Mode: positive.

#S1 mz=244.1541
81.0701 43 C6H9+ (loss of C6H13NO4)
97.1013 21 C7H13+ (loss of C5H9NO4)
101.0599 21 C5H9O2+ (loss of C7H13NO2)
107.0857 16 C8H11+ (loss of C4H11NO4)
109.0649 21 C7H9O+ (loss of C5H13NO3)
121.1014 21 C9H13+ (loss of C3H9NO4)
123.0806 16 C8H11O+ (loss of C4H11NO3)
125.0964 23 C8H13O+ (loss of C4H9NO3)
129.0548 16 C6H9O3+ (loss of C6H13NO)
163.1117 24 C11H15O+ (loss of CH7NO3)
167.1068 51 C10H15O2+ (loss of C2H7NO2)
169.0861 37 C9H13O3+ (loss of C3H9NO)
183.1019 45 C10H15O3+ (loss of C2H7NO)
191.1070 33 C12H15O2+ (loss of 2 H2O + NH3)
193.1226 18
198.1857 100
209.1176 44 C12H17O3+ (loss of H2O + NH3)
227.1279 52 C12H19O4+ (loss of NH3)
-> C12H22NO4+; most likely C12H18O4 as [M+NH4]+. No structure assigned. Confidence 0.77. Eluted at 182 s.

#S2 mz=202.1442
71.0859 11 C5H11+ (loss of C5H9NO3)
81.0701 3
86.0602 100 C4H8NO+ (loss of C6H12O2)
87.0442 6 C4H7O2+ (loss of C6H13NO)
87.0635 4
95.0856 4 C7H11+ (loss of C3H9NO3)
97.0649 2
99.0806 7 C6H11O+ (loss of C4H9NO2)
104.0707 19 C4H10NO2+ (loss of C6H10O)
109.0651 3
119.0857 5 C9H11+ (loss of CH9NO3)
121.1015 5 C9H13+ (loss of CH7NO3)
123.0806 6 C8H11O+ (loss of C2H9NO2)
137.0965 4 C9H13O+ (loss of CH7NO2)
139.1122 2
149.0965 2
167.1069 4
184.1337 5 C10H18NO2+ (loss of H2O)
-> [M+H]+ of C10H19NO3; a weak lead is GABA-C6:0, CCCCCC(=O)NCCCC(=O)O or something close to it. This structure is predicted, not taken from a compound database. Class: Carboxylic acids and derivatives. Confidence 0.63. Eluted at 177 s.
Chance of each structure for C10H19NO3 [M+H]+: 63% GABA-C6:0, CCCCCC(=O)NCCCC(=O)O (in silico) | 4% 4-(3-methylpentanoylamino)butanoic acid, CCC(C)CC(=O)NCCCC(=O)O | 33% something else

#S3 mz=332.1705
99.0443 24 C5H7O2+
101.0600 26 C5H9O2+
109.0651 16 C7H9O+
125.0600 27 C7H9O2+
125.0964 15 C8H13O+
133.1016 16 C10H13+ (loss of C5H13NO7)
143.1073 14 C8H15O2+ (loss of C7H11NO5)
149.0601 84 C9H9O2+ (loss of C6H17NO5)
177.0913 15 C11H13O2+ (loss of C4H13NO5)
191.1073 32 C12H15O2+ (loss of C3H11NO5)
195.1022 18 C11H15O3+ (loss of C4H11NO4)
219.1019 29 C13H15O3+ (loss of C2H11NO4)
237.1126 55 C13H17O4+ (loss of C2H9NO3)
255.1126 100
255.1236 15 C13H19O5+ (loss of C2H7NO2)
279.1595 15
297.1334 37 C15H21O6+ (loss of H2O + NH3)
301.1187 55
-> C15H26NO7+; most likely C15H22O7 as [M+NH4]+. No structure assigned. Confidence 0.95. Eluted at 191 s.

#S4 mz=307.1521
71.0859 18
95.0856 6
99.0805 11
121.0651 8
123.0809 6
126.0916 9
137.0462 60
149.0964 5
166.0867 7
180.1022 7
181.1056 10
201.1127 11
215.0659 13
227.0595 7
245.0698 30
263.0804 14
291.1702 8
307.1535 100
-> Tentative composition C15H24NaO5+. Eluted at 183 s.

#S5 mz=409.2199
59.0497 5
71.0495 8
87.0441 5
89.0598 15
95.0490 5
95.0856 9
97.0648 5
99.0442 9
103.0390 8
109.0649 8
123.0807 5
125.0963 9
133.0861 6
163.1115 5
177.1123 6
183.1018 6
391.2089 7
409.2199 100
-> Neutral losses: H2O to 391.2089. Low-mass fragments fit 163.1115 C11H15O+, 133.0861 C6H13O3+, 125.0963 C8H13O+, 123.0807 C8H11O+, 109.0649 C7H9O+, 103.0390 C4H7O3+, 99.0442 C5H7O2+, 97.0648 C6H9O+, 95.0856 C7H11+, 95.0490 C6H7O+, 89.0598 C4H9O2+, 87.0441 C4H7O2+, 71.0495 C4H7O+, 59.0497 C3H7O+. Often a marker: 133.0861 (polyethylene glycol unit), 89.0598 (polyethylene glycol unit); isomers are possible. No formula scored well. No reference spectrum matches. Eluted at 183 s.

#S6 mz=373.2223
81.0701 10 C6H9+
95.0857 14 C7H11+
99.0442 9 C5H7O2+
107.0857 15 C8H11+
109.1014 75 C8H13+
119.0858 36 C9H11+
121.1014 13 C9H13+
123.0807 11 C8H11O+
133.1016 17 C10H13+
135.1172 100 C10H15+
136.1204 9
137.0965 17 C9H13O+
149.1327 9 C11H17+
151.1483 10 C11H19+
175.1485 54 C13H19+ (loss of C6H14O7)
193.1593 68 C13H21O+ (loss of C6H12O6)
211.1697 64 C13H23O2+ (loss of C6H10O5)
212.1730 10
-> C19H33O7+; most likely C19H32O7 as [M+H]+. No structure assigned. Class: Fatty Acyls. Confidence 0.97. Eluted at 180 s.
Chance of each structure for C19H32O7 [M+H]+: 12% CC1=CC(=O)CC(C)(C)C1CCC(C)OC1OC(CO)C(O)C(O)C1O | 88% something else

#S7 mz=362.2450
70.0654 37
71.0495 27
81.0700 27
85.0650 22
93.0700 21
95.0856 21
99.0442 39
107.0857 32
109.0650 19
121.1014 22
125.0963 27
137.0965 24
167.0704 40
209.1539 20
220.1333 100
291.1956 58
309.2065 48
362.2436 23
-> Low-mass fragments fit 137.0965 C9H13O+, 125.0963 C8H13O+, 121.1014 C9H13+, 109.0650 C7H9O+, 107.0857 C8H11+, 99.0442 C5H7O2+, 95.0856 C7H11+, 93.0700 C7H9+, 85.0650 C5H9O+, 81.0700 C6H9+, 71.0495 C4H7O+, 70.0654 C4H8N+. Often a marker: 70.0654 (proline immonium); isomers are possible. No formula scored well. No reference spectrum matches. Eluted at 186 s.

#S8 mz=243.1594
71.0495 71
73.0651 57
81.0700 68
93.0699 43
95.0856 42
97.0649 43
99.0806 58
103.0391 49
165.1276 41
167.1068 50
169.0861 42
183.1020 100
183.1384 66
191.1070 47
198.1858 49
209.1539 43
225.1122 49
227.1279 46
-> Neutral losses: C2H4O2 to 183.1384. Low-mass fragments fit 165.1276 C11H17O+, 103.0391 C4H7O3+, 99.0806 C6H11O+, 97.0649 C6H9O+, 95.0856 C7H11+, 93.0699 C7H9+, 81.0700 C6H9+, 73.0651 C4H9O+, 71.0495 C4H7O+. No formula scored well. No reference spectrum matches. Eluted at 184 s.

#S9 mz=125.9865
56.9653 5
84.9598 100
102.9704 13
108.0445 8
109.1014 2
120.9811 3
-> Reads as calcium adduct ion (CaC3H4NO2+). Confidence 0.65. Eluted at 177 s.

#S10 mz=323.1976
59.0496 5 C3H7O+
95.0856 4
108.0809 61 C7H10N+
109.0843 5
115.0756 4
123.0808 2
124.0762 3
138.0917 7 C8H12NO+ (loss of C9H15NO3)
150.0916 6 C9H12NO+ (loss of C8H15NO3)
156.1022 8 C8H14NO2+ (loss of C9H13NO2)
166.0865 15 C9H12NO2+ (loss of C8H15NO2)
168.1022 100 C9H14NO2+ (loss of C8H13NO2)
169.1055 9
180.1023 48 C10H14NO2+ (loss of C7H13NO2)
181.1056 5
245.1651 7 C15H21N2O+ (loss of C2H6O3)
305.1864 14 C17H25N2O3+ (loss of H2O)
306.1903 3
-> Tentative composition C17H27N2O4+. Confidence 0.64. Eluted at 188 s.

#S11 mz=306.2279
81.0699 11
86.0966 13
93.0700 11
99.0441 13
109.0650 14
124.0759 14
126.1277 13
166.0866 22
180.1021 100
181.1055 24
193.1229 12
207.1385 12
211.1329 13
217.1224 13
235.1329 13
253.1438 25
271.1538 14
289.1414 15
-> Tentative composition C15H32NO5+. The call may need more than this one scan. Eluted at 181 s.

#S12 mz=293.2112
93.0700 51 C7H9+
95.0856 38 C7H11+ (loss of C11H18O3)
99.0442 85 C5H7O2+ (loss of C13H22O)
107.0857 42 C8H11+ (loss of C10H18O3)
109.0651 36 C7H9O+ (loss of C11H20O2)
119.0860 36 C9H11+ (loss of C9H18O3)
123.0806 47 C8H11O+ (loss of C10H18O2)
124.0761 49
125.0965 41 C8H13O+ (loss of C10H16O2)
127.1120 42 C8H15O+ (loss of C10H14O2)
133.1015 38 C10H13+ (loss of C8H16O3)
135.0807 43 C9H11O+ (loss of C9H18O2)
137.0462 100
147.1171 33 C11H15+ (loss of C7H14O3)
149.0965 32 C10H13O+ (loss of C8H16O2)
153.0912 75 C9H13O2+ (loss of C9H16O)
193.1229 31 C12H17O2+ (loss of C6H12O)
211.1332 40 C12H19O3+ (loss of C6H10)
-> C18H29O3+; most likely C18H28O3 as [M+H]+. No structure assigned. Confidence 0.87. Eluted at 191 s.

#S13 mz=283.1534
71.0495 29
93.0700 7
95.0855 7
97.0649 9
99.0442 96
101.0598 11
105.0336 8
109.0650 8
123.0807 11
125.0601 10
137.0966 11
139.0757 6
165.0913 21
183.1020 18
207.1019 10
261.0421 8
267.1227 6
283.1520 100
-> Neutral losses: C6H10O4 to 137.0966. Tentative formulas, best first: C15H23O5+, score 0.83. If C15H23O5+: main product ions: 267.1227 C14H19O5+, 207.1019 C12H15O3+, 183.1020 C10H15O3+, 165.0913 C10H13O2+, 139.0757 C8H11O2+, 137.0966 C9H13O+, 125.0601 C7H9O2+, 123.0807 C8H11O+, 109.0650 C7H9O+, 105.0336 C7H5O+, 101.0598 C5H9O2+, 99.0442 C5H7O2+, 97.0649 C6H9O+, 95.0855 C7H11+, 93.0700 C7H9+, 71.0495 C4H7O+. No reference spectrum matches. Eluted at 181 s.

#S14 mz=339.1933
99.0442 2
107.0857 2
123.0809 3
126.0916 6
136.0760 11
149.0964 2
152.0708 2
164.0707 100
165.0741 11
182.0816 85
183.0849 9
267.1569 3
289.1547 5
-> Low-mass fragments fit 136.0760 C8H10NO+, 126.0916 C7H12NO+. No formula scored well. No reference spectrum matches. Eluted at 184 s.

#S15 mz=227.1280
55.0548 10 C4H7+ (loss of C8H12O4)
67.0546 11 C5H7+ (loss of C7H12O4)
81.0701 9 C6H9+ (loss of C6H10O4)
93.0700 10 C7H9+ (loss of C5H10O4)
97.1013 30 C7H13+ (loss of C5H6O4)
99.0442 8 C5H7O2+ (loss of C7H12O2)
107.0857 17 C8H11+ (loss of C4H8O4)
109.1014 38 C8H13+ (loss of C4H6O4)
123.0807 18 C8H11O+ (loss of C4H8O3)
125.0964 51 C8H13O+ (loss of C4H6O3)
127.1120 12 C8H15O+ (loss of C4H4O3)
135.0807 9 C9H11O+ (loss of C3H8O3)
151.1120 15 C10H15O+ (loss of C2H4O3)
153.0912 8 C9H13O2+ (loss of C3H6O2)
171.1018 10 C9H15O3+ (loss of C3H4O)
189.1125 22 C9H17O4+ (loss of C3H2)
209.1539 13
227.1280 100 precursor
-> C12H19O4+; most likely C12H18O4 as [M+H]+. No structure assigned. Confidence 0.74. Eluted at 176 s.

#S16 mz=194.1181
58.0657 13 C3H8N+ (loss of C8H8O2)
73.0288 8 C3H5O2+ (loss of C8H11N)
83.0494 6 C5H7O+ (loss of C6H9NO)
89.0598 29
93.0700 8 C7H9+ (loss of C4H7NO2)
97.0649 8 C6H9O+ (loss of C5H7NO)
107.0857 11 C8H11+ (loss of C3H5NO2)
108.0810 14 C7H10N+ (loss of C4H6O2)
121.1014 10 C9H13+ (loss of C2H3NO2)
133.0863 7
135.0443 39 C8H7O2+ (loss of C3H9N)
135.0807 13 C9H11O+ (loss of C2H5NO)
135.1172 8 C10H15+ (loss of CHNO2)
138.1282 6 C9H16N+ (loss of C2O2)
139.1121 11 C9H15O+ (loss of C2HNO)
149.0963 12 C10H13O+ (loss of CH3NO)
167.1069 16 C10H15O2+ (loss of HCN)
194.1181 100 precursor
-> Tentative composition C11H16NO2+. Confidence 0.89. Eluted at 176 s.

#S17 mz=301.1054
83.0493 16 C5H7O+
97.0650 20 C6H9O+
99.0442 38 C5H7O2+
101.0599 36 C5H9O2+
109.0650 17 C7H9O+ (loss of C5H13KO5)
125.0602 15 C7H9O2+ (loss of C5H13KO4)
127.0756 26 C7H11O2+ (loss of C5H11KO4)
132.0295 100
165.0914 22 C10H13O2+ (loss of C2H9KO4)
183.1020 64 C10H15O3+ (loss of C2H7KO3)
184.1053 16
188.0922 28
207.1019 16 C12H15O3+ (loss of H7KO3)
209.1176 22 C12H17O3+ (loss of H5KO3)
249.1484 18
265.1438 21
267.1232 30
267.1595 26
-> Tentative composition C12H22KO6+. This ion alone may not settle the call. Confidence 0.89. Eluted at 177 s.

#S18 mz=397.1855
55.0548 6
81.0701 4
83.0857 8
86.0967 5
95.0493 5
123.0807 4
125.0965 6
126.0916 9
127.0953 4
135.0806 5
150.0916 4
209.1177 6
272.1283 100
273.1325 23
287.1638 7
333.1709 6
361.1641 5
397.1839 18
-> Composition C20H29O8+; not identified further. A better scan would help confirm this. Some main peaks are unassigned, so the spectrum may be mixed. Eluted at 182 s.

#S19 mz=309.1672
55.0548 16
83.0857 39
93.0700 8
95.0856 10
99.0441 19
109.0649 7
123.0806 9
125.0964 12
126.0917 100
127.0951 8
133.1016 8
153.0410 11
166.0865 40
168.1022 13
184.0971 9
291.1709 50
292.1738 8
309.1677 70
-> Tentative composition C15H26NaO5+. This ion alone may not settle the call. Some main peaks are unassigned, so the spectrum may be mixed. Eluted at 181 s.

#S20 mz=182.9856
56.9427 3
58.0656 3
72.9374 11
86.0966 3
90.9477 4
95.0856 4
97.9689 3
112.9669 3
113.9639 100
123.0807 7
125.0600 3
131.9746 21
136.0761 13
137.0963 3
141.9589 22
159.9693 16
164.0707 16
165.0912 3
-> Likely inorganic or metal-containing ion. Confidence 0.80. Eluted at 189 s.

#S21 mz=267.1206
99.0442 10 C5H7O2+ (loss of C7H13NaO3)
109.0650 3 C7H9O+ (loss of C5H11NaO4)
123.0807 4 C8H11O+ (loss of C4H9NaO4)
125.0600 3 C7H9O2+ (loss of C5H11NaO3)
125.0965 3 C8H13O+ (loss of C4H7NaO4)
135.0809 3 C9H11O+ (loss of C3H9NaO4)
149.0965 4 C10H13O+ (loss of C2H7NaO4)
167.1071 3 C10H15O2+ (loss of C2H5NaO3)
189.1276 4
191.1071 4 C12H15O2+ (loss of H5NaO3)
193.1341 5
207.1387 3
209.1176 13 C12H17O3+ (loss of H3NaO2)
227.0591 3
231.1382 5
245.0699 7
249.1484 8
267.1205 100 precursor
-> C12H20NaO5+; most likely C12H20O5 as [M+Na]+. No structure assigned. Confidence 0.85. Eluted at 188 s.

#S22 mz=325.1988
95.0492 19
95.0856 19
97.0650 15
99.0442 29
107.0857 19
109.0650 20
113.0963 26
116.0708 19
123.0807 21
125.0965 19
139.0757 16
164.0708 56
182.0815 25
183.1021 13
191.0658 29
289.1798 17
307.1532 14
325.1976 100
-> Low-mass fragments fit 125.0965 C8H13O+, 123.0807 C8H11O+, 116.0708 C5H10NO2+, 113.0963 C7H13O+, 109.0650 C7H9O+, 107.0857 C8H11+, 99.0442 C5H7O2+, 97.0650 C6H9O+, 95.0856 C7H11+, 95.0492 C6H7O+. No formula scored well. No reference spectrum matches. Eluted at 182 s.

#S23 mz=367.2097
95.0857 4 C7H11+
99.0441 6 C5H7O2+
107.0857 3 C8H11+
108.0810 5
109.0650 4 C7H9O+
113.0964 4 C7H13O+
123.0808 4 C8H11O+
153.0915 4 C9H13O2+
168.1022 16
180.1021 8
183.1020 5 C10H15O3+ (loss of C8H17NaO3)
201.1125 16 C10H17O4+ (loss of C8H15NaO2)
251.1253 9 C12H20NaO4+ (loss of C6H12O2)
291.1578 4 C15H24NaO4+ (loss of C3H8O2)
305.1864 5
309.1682 6 C15H26NaO5+ (loss of C3H6O)
349.2001 9 C18H30NaO5+ (loss of H2O)
367.2094 100 precursor
-> Tentative composition C18H32NaO6+. A better scan would help confirm this. Confidence 0.75. Eluted at 189 s.

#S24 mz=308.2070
55.0548 13 C4H7+
71.0859 99 C5H11+
83.0857 16 C6H11+
85.0650 16 C5H9O+
97.0649 12 C6H9O+
99.0441 20 C5H7O2+
99.0805 44 C6H11O+
100.0758 13
107.0857 13 C8H11+
109.0651 15 C7H9O+ (loss of C7H21NO5)
123.0807 16 C8H11O+ (loss of C6H19NO5)
125.0965 15 C8H13O+ (loss of C6H17NO5)
126.0916 40
139.0505 100
164.0708 54 C9H10NO2+ (loss of C5H20O4)
182.0818 13
291.1343 45
291.1710 21
-> Tentative composition C14H30NO6+. A better scan would help confirm this. Confidence 0.76. Eluted at 176 s.

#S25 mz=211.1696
81.0700 34 C6H9+ (loss of C7H14O2)
95.0856 54 C7H11+ (loss of C6H12O2)
99.0442 45 C5H7O2+ (loss of C8H16)
105.0337 81
107.0856 55 C8H11+ (loss of C5H12O2)
109.1014 86 C8H13+ (loss of C5H10O2)
123.0807 39 C8H11O+ (loss of C5H12O)
124.0760 46
133.1014 47 C10H13+ (loss of C3H10O2)
135.0809 33
135.1171 83 C10H15+ (loss of C3H8O2)
147.1169 34 C11H15+ (loss of C2H8O2)
149.0600 100
153.0912 43 C9H13O2+ (loss of C4H10)
175.1481 37 C13H19+ (loss of 2 H2O)
179.0706 49
193.1226 39
194.1179 54
-> C13H23O2+; most likely C13H22O2 as [M+H]+. No structure assigned. Confidence 0.92. Eluted at 180 s.

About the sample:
Species: Homo sapiens
Mass spectrometer: Q Exactive
Study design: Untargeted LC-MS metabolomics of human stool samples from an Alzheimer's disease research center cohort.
Run details: material: stool
Data set: U19 Stanford ADRC Samples
Tags: metabolomics, stool samples
